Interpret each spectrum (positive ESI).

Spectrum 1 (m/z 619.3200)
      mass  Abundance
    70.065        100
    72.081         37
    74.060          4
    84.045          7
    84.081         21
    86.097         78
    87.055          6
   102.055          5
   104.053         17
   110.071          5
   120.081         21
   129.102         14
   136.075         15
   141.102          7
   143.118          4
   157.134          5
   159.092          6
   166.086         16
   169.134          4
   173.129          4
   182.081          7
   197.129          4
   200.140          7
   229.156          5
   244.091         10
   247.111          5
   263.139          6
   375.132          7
By mass alone: 120.081 C8H10N+, 87.055 C3H7N2O+, 86.097 C5H12N+, 84.081 C5H10N+, 84.045 C4H6NO+, 72.081 C4H10N+, 70.065 C4H8N+. Possible markers: 120.081 (phenylalanine immonium), 86.097 (leucine or isoleucine immonium), 84.081 (lysine or pipecolate immonium). It comes off at 154 s.

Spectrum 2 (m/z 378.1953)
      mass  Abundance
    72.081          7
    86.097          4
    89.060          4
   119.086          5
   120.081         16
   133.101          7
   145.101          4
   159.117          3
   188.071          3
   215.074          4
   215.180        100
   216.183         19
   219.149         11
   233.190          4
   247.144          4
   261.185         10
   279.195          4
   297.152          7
By mass alone: 133.101 C10H13+, 120.081 C8H10N+, 72.081 C4H10N+. Possible markers: 120.081 (phenylalanine immonium). It comes off at 164 s.

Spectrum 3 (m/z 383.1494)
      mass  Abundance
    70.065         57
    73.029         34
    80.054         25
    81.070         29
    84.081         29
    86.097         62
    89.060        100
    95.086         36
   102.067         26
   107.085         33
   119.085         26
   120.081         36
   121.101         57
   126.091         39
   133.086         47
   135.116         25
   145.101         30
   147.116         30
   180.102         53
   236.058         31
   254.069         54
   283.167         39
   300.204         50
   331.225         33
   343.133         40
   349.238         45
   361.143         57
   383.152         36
By mass alone: 147.116 C11H15+, 145.101 C11H13+, 135.116 C10H15+, 121.101 C9H13+, 120.081 C8H10N+, 119.085 C9H11+, 107.085 C8H11+, 95.086 C7H11+, 89.060 C4H9O2+, 86.097 C5H12N+, 84.081 C5H10N+, 81.070 C6H9+, 73.029 C3H5O2+, 70.065 C4H8N+. Possible markers: 120.081 (phenylalanine immonium), 89.060 (polyethylene glycol unit), 86.097 (leucine or isoleucine immonium). It comes off at 166 s.

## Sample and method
Species: Rattus norvegicus
MS platform: Q Exactive
Material: feces
Project: ONR RatStudy
